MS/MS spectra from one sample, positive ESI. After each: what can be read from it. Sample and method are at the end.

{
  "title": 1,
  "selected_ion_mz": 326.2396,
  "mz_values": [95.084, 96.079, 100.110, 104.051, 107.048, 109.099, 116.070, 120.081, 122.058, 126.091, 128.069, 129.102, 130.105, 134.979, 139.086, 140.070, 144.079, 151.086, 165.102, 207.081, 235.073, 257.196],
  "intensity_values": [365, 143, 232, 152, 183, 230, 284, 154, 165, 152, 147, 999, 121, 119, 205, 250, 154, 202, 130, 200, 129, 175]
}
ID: Small ions: 116.070 C5H10NO2+, 100.110 C6H14N+. Ranked ion formulas (unconfirmed): C17H32N3O3+ 0.11. Retention 359 s.

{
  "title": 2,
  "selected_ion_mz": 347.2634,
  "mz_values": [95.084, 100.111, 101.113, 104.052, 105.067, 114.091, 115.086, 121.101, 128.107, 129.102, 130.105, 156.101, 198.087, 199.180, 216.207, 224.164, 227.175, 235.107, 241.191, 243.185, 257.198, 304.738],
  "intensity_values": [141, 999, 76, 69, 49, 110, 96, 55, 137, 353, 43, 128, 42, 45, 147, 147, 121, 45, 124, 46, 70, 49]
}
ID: Small ions: 115.086 C5H11N2O+, 100.111 C6H14N+. Ranked ion formulas (unconfirmed): C21H35N2O2+ 0.11. Retention 366 s.

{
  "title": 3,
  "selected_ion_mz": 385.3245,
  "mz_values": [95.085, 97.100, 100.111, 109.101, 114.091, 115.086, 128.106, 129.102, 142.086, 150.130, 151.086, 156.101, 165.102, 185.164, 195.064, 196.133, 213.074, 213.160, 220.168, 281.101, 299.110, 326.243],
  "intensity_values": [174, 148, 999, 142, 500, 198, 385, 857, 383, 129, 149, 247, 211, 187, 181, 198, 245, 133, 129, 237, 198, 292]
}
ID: Small ions: 115.086 C5H11N2O+, 100.111 C6H14N+, 97.100 C7H13+. Retention 369 s.

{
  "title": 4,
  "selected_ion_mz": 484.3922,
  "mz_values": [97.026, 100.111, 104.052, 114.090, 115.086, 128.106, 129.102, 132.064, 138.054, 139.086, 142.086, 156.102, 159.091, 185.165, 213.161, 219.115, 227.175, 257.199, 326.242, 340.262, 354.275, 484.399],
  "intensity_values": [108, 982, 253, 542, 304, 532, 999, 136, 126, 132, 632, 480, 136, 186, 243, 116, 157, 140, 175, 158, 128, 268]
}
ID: Small ions: 132.064 C5H10NO3+, 115.086 C5H11N2O+, 100.111 C6H14N+. Retention 372 s.

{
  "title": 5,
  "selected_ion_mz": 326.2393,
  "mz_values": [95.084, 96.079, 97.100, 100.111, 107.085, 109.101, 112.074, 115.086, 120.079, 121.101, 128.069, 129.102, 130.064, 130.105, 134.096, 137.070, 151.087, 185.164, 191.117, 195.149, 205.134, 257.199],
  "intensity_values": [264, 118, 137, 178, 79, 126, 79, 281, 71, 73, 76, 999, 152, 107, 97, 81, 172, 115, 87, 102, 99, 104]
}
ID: Small ions: 115.086 C5H11N2O+, 100.111 C6H14N+, 97.100 C7H13+. Retention 375 s.

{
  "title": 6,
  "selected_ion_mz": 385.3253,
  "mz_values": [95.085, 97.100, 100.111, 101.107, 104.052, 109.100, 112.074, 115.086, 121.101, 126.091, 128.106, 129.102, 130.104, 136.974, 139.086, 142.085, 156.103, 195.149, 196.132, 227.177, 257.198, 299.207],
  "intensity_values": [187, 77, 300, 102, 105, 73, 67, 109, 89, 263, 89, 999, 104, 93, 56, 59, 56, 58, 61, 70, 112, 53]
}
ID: Small ions: 156.103 C8H14NO2+, 121.101 C9H13+, 115.086 C5H11N2O+, 101.107 C5H13N2+, 100.111 C6H14N+, 97.100 C7H13+. Retention 382 s.

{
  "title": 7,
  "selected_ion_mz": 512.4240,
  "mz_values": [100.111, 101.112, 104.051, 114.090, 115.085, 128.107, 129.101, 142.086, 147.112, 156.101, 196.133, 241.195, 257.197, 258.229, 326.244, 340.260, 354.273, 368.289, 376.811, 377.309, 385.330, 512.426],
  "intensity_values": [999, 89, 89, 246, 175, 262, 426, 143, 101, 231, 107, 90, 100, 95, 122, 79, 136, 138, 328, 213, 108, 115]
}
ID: Small ions: 115.085 C5H11N2O+, 100.111 C6H14N+. Retention 383 s.

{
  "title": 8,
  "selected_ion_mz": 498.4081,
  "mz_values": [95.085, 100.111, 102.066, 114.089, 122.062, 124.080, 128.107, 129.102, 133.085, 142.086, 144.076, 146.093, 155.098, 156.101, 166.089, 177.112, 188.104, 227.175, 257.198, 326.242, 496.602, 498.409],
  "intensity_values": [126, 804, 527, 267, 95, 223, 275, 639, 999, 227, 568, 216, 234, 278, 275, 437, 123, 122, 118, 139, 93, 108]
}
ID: Small ions: 100.111 C6H14N+. Retention 386 s.

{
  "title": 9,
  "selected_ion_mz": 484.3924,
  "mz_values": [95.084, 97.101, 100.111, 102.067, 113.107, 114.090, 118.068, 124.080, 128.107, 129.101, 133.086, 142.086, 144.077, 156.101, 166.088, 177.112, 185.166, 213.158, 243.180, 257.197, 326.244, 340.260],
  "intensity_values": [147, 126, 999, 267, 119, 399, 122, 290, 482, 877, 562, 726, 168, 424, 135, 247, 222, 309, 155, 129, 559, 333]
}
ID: Small ions: 113.107 C6H13N2+, 100.111 C6H14N+, 97.101 C7H13+. Retention 387 s.

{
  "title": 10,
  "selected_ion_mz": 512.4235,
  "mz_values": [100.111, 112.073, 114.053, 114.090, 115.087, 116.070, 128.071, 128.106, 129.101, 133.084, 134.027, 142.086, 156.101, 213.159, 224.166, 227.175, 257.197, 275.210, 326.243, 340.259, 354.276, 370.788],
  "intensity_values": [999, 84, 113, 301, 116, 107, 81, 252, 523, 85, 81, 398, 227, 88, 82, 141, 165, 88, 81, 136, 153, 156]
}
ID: Small ions: 116.070 C5H10NO2+, 115.087 C5H11N2O+, 100.111 C6H14N+. Retention 404 s.

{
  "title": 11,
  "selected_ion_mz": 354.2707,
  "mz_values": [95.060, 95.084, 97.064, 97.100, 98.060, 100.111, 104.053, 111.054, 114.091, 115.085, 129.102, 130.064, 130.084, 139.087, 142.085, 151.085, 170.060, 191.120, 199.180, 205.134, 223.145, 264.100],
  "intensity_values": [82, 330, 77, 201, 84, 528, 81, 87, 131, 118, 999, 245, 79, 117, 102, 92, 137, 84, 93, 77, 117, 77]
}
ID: Small ions: 115.085 C5H11N2O+, 100.111 C6H14N+, 97.100 C7H13+. Ranked ion formulas (unconfirmed): C19H36N3O3+ 0.13. Retention 407 s.

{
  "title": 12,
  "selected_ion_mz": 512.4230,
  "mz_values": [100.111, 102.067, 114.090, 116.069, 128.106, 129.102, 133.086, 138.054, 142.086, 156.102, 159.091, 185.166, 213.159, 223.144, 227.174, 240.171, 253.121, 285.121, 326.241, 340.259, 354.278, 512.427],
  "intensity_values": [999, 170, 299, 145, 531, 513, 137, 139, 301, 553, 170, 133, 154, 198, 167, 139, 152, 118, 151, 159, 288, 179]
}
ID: Small ions: 116.069 C5H10NO2+, 100.111 C6H14N+. Retention 407 s.

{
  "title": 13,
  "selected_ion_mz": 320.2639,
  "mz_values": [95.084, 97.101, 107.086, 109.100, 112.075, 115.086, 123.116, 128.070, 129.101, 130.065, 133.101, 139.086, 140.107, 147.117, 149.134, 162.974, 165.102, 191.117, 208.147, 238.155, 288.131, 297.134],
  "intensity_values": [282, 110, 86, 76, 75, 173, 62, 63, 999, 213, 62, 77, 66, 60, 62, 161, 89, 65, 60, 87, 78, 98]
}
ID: Small ions: 115.086 C5H11N2O+, 107.086 C8H11+, 97.101 C7H13+. Retention 410 s.

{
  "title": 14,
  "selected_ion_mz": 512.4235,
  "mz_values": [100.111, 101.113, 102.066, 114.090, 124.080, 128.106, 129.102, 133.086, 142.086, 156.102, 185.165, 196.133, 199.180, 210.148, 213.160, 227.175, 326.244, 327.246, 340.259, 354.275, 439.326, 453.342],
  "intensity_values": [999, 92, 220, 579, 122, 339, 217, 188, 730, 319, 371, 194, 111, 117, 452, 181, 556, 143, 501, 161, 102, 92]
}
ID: Small ions: 100.111 C6H14N+. Retention 418 s.

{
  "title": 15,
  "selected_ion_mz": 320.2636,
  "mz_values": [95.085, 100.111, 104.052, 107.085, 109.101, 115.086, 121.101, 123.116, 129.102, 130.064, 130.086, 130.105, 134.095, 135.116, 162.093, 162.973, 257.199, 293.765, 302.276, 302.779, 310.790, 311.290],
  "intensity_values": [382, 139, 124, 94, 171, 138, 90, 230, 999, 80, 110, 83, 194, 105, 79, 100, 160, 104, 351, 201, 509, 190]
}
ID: Small ions: 115.086 C5H11N2O+, 100.111 C6H14N+. Retention 425 s.

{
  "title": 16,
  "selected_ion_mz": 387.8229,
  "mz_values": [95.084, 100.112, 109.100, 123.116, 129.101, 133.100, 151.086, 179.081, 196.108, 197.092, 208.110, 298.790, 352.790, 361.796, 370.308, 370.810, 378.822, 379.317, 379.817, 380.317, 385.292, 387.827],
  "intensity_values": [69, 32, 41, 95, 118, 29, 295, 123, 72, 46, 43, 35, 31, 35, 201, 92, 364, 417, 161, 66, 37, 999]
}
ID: Small ions: 100.112 C6H14N+. Retention 428 s.

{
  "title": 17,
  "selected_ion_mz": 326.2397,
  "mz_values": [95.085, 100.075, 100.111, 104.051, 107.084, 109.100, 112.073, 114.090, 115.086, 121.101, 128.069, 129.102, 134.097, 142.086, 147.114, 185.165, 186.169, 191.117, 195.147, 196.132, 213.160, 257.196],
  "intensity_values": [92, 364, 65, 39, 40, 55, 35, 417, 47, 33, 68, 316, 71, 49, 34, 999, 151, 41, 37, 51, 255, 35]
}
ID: Small ions: 100.111 C6H14N+. Ranked ion formulas (unconfirmed): C17H32N3O3+ 0.08. Retention 438 s.

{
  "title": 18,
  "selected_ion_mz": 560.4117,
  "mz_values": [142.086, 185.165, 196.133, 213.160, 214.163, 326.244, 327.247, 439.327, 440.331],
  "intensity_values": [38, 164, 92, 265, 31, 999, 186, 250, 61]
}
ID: Tentatively CNC(C(=O)NC(C(=O)N(C)C(C(=O)N(C)C(C(=O)NCCc1ccccc1)C(C)C)C(C)C)C(C)C)C(C)C or a related isomer (C31H53N5O4, [M+H]+). Class: Carboxylic acids and derivatives. Retention 438 s.
Possible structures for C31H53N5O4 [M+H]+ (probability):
  CNC(C(=O)NC(C(=O)N(C)C(C(=O)N(C)C(C(=O)NCCc1ccccc1)C(C)C)C(C)C)C(C)C)C(C)C: 55%
  CC(C)C(N)C(=O)N(C)C(C(=O)N(C)C(C(=O)N(C)C(C(=O)NCCc1ccccc1)C(C)C)C(C)C)C(C)C (in silico): 4%
  not listed: 41%
Assigned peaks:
  185.165: C10H21N2O+
  196.133: C11H18NO2+
  213.160: C11H21N2O2+

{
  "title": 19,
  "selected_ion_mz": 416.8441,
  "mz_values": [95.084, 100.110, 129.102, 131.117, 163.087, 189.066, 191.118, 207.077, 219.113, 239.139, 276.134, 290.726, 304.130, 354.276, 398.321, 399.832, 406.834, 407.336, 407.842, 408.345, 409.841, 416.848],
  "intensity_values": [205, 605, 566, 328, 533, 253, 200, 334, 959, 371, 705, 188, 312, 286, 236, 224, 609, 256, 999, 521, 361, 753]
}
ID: Small ions: 100.110 C6H14N+. Retention 445 s.

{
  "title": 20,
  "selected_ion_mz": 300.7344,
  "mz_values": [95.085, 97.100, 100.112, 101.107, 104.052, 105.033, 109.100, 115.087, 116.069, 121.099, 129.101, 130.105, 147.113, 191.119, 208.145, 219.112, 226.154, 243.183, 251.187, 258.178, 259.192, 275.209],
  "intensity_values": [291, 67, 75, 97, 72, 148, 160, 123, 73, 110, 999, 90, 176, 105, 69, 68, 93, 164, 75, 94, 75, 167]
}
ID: Small ions: 100.112 C6H14N+, 97.100 C7H13+. Retention 453 s.

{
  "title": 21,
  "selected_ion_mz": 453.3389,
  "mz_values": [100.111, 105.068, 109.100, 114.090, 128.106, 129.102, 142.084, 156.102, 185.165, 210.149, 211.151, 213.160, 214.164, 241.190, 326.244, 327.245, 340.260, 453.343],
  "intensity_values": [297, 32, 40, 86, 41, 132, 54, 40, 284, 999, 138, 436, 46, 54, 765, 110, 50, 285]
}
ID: Ion formula probably C24H45N4O4+. Retention 460 s.
Assigned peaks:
  100.111: C6H14N+
  109.100: C8H13+
  114.090: C6H12NO+
  128.106: C7H14NO+
  142.084: C7H12NO2+
  156.102: C8H14NO2+
  185.165: C10H21N2O+
  210.149: C12H20NO2+
  213.160: C11H21N2O2+
  241.190: C13H25N2O2+
  453.343: C24H45N4O4+ precursor

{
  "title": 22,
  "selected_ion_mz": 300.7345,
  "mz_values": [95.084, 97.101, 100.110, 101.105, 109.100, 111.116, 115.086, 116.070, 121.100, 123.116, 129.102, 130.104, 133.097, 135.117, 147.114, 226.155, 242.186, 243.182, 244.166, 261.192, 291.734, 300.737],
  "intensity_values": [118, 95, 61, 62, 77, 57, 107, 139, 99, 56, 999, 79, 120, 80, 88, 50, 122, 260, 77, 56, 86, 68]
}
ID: Small ions: 100.110 C6H14N+, 97.101 C7H13+. Retention 465 s.

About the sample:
Organism: Photorhabdus or Xenorhabdus
MS platform: impact
Preparation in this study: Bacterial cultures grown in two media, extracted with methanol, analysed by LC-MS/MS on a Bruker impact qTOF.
Material: bacterial culture extract
Extract: methanol
Method: Bruker impact qTOF LC-MS/MS
Title: PhotoXeno Thai screen
